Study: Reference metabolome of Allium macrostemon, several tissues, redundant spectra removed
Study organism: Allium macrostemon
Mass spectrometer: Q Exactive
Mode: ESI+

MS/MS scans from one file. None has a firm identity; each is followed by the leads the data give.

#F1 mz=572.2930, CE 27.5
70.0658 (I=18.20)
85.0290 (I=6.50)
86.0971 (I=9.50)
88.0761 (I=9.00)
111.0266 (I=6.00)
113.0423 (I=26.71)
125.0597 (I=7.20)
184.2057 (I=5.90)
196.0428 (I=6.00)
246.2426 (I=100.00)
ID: Fragments with one fitting formula: 125.0597 C7H9O2+, 88.0761 C4H10NO+, 85.0290 C4H5O2+. No formula scored well. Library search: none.

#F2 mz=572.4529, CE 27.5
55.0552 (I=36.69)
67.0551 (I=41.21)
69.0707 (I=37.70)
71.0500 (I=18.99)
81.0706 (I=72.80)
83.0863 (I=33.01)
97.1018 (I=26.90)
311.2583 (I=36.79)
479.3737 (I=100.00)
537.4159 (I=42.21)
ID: Best ion formula, uncertain: C32H62NO7+.
Fragment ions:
55.0552 C4H7+
67.0551 C5H7+
69.0707 C5H9+
71.0500 C4H7O+
81.0706 C6H9+
83.0863 C6H11+
97.1018 C7H13+
311.2583 C19H35O3+
479.3737 C29H51O5+ loss of C3H11NO2
537.4159 C32H57O6+ loss of H2O + NH3

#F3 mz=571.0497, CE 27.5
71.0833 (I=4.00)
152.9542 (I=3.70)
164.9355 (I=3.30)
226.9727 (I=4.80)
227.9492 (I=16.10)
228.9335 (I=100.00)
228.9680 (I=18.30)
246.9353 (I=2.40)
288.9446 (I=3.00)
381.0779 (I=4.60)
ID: Likely inorganic or metal-containing ion.

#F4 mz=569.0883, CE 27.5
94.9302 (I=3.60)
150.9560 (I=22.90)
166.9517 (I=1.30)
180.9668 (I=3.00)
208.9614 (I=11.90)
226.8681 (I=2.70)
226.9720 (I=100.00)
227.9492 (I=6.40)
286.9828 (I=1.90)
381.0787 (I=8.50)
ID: Likely inorganic or metal-containing ion.

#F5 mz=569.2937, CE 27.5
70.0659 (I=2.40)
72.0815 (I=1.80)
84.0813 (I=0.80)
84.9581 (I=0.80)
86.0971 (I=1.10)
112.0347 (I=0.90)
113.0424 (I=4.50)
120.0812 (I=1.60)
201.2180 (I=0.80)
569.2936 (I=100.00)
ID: Fragments with one fitting formula: 120.0812 C8H10N+, 84.0813 C5H10N+. Often a marker: 120.0812 (phenylalanine immonium), 84.0813 (lysine or pipecolate immonium); isomers are possible. No formula scored well. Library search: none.

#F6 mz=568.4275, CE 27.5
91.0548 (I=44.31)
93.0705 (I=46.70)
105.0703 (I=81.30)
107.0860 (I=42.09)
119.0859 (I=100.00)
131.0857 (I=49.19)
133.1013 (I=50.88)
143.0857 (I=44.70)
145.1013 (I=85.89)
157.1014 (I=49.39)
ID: Fragments with one fitting formula: 157.1014 C12H13+, 145.1013 C11H13+, 143.0857 C11H11+, 133.1013 C10H13+, 131.0857 C10H11+, 119.0859 C9H11+, 107.0860 C8H11+, 105.0703 C8H9+, 93.0705 C7H9+, 91.0548 C7H7+. Often a marker: 91.0548 (benzyl or tropylium); isomers are possible. No formula scored well. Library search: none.

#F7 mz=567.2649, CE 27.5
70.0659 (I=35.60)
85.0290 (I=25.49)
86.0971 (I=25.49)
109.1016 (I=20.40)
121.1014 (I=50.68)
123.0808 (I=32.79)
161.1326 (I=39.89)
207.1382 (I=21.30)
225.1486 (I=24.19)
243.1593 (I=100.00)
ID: Precursor loses C12H20O10 to 243.1593. Fragments with one fitting formula: 161.1326 C12H17+, 123.0808 C8H11O+, 121.1014 C9H13+, 109.1016 C8H13+, 85.0290 C4H5O2+. No formula scored well. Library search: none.

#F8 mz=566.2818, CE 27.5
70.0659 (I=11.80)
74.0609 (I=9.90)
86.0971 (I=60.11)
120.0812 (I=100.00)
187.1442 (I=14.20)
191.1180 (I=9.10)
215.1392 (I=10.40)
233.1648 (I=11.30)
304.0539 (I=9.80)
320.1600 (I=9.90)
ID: C26H40N5O9+; most likely C26H39N5O9 as [M+H]+. No structure assigned.
Structure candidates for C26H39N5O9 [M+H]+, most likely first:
CC(C)CC(N)C(=O)NC(C)C(=O)NC(CC(=O)O)C(=O)NC(C(=O)NC(Cc1ccccc1)C(=O)O)C(C)O: 6%
CCC(C)C(NC(=O)C(N)C(C)O)C(=O)NC(Cc1ccccc1)C(=O)NC(C)C(=O)NC(CC(=O)O)C(=O)O (in silico): 4%
not listed: 90%
Fragment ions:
70.0659 C4H8N+
74.0609 C3H8NO+
86.0971 C5H12N+
120.0812 C8H10N+
187.1442 C9H19N2O2+
191.1180 C11H15N2O+
215.1392 C10H19N2O3+
233.1648 C14H21N2O+

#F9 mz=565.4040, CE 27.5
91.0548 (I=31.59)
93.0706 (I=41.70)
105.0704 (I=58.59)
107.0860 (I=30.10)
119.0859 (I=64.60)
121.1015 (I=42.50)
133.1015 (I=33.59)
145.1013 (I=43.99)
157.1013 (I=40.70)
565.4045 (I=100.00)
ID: [M+H]+ of C40H52O2; a weak lead is CC(C#CC1=C(C)CC(O)CC1(C)C)=CC=CC(C)=CC=CC=C(C)C=CC=C(C)C#CC1C(C)=CC(O)CC1(C)C or something close to it. Class: Prenol lipids.
Structure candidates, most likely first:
violaxanthin, CC(C=CC=C(C)C=CC12OC1(C)CC(O)CC2(C)C)=CC=CC=C(C)C=CC=C(C)C=CC12OC1(C)CC(O)CC2(C)C as [M+H-2H2O]+: 5%
CC(C#CC1=C(C)CC(O)CC1(C)C)=CC=CC(C)=CC=CC=C(C)C=CC=C(C)C#CC1C(C)=CC(O)CC1(C)C as [M+H]+: 5%
not listed: 90%
Fragment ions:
91.0548 C7H7+
93.0706 C7H9+
105.0704 C8H9+
107.0860 C8H11+
119.0859 C9H11+
121.1015 C9H13+
133.1015 C10H13+
145.1013 C11H13+
157.1013 C12H13+
565.4045 C40H53O2+ precursor

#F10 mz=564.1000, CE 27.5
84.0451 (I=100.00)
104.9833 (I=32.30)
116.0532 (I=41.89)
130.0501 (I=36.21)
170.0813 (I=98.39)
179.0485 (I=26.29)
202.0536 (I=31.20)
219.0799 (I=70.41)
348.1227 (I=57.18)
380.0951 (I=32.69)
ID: Fragments with one fitting formula: 170.0813 C8H12NO3+, 130.0501 C5H8NO3+. No formula scored well. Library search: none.

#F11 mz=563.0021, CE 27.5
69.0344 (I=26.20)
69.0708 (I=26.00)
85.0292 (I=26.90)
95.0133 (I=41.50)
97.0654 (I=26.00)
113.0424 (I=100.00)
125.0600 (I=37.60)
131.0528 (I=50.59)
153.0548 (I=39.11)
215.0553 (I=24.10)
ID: Fragments with one fitting formula: 153.0548 C8H9O3+, 125.0600 C7H9O2+, 97.0654 C6H9O+, 95.0133 C5H3O2+. No formula scored well. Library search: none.

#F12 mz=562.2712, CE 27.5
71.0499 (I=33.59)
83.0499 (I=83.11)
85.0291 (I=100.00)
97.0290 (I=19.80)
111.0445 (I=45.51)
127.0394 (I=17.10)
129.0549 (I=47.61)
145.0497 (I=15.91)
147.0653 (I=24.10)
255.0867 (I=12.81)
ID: C22H44NO15+; most likely C22H40O15 as [M+NH4]+. No structure assigned.
Structure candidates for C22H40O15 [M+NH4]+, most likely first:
CCC(C)OC1OC(CO)C(OC2OC(COC3OC(C)C(O)C(O)C3O)C(O)C(O)C2O)C(O)C1O: 14%
CC(C)(C)OC1OC(CO)C(OC2OC(CO)C(O)C(OC3OC(CO)C(O)C(O)C3O)C2O)CC1O: 5%
CCCOC1OC(COC2OC(CO)C(O)C(O)C2O)C(O)C(OC2OC(CO)C(C)C(O)C2O)C1O: 4%
not listed: 77%
Fragment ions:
71.0499 C4H7O+
83.0499 C5H7O+
85.0291 C4H5O2+
97.0290 C5H5O2+
111.0445 C6H7O2+
127.0394 C6H7O3+
129.0549 C6H9O3+
145.0497 C6H9O4+
147.0653 C6H11O4+
255.0867 C12H15O6+

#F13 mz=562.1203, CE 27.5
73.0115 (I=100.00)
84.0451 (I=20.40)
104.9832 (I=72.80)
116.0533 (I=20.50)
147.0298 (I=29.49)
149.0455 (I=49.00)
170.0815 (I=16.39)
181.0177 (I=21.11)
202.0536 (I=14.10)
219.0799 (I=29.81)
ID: Fragments with one fitting formula: 170.0815 C8H12NO3+. No formula scored well. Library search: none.

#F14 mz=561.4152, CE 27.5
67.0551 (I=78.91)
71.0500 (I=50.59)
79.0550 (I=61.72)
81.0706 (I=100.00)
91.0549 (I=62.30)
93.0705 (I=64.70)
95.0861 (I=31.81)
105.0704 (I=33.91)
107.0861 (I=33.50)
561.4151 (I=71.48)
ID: Best ion formula, uncertain: C34H57O6+.
Fragment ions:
67.0551 C5H7+
71.0500 C4H7O+
79.0550 C6H7+
81.0706 C6H9+
91.0549 C7H7+
93.0705 C7H9+
95.0861 C7H11+
105.0704 C8H9+
107.0861 C8H11+
561.4151 C34H57O6+ precursor

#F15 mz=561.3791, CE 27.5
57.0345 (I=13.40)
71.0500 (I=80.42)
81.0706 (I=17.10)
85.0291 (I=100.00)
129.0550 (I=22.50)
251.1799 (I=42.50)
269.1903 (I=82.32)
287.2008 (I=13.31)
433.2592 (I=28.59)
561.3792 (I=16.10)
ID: Best ion formula, uncertain: C33H53O7+. Class: Steroids and steroid derivatives.
Fragment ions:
57.0345 C3H5O+
71.0500 C4H7O+
81.0706 C6H9+
85.0291 C4H5O2+
129.0550 C6H9O3+
251.1799 C19H23+
269.1903 C19H25O+
287.2008 C19H27O2+
433.2592 C25H37O6+
561.3792 C33H53O7+ precursor
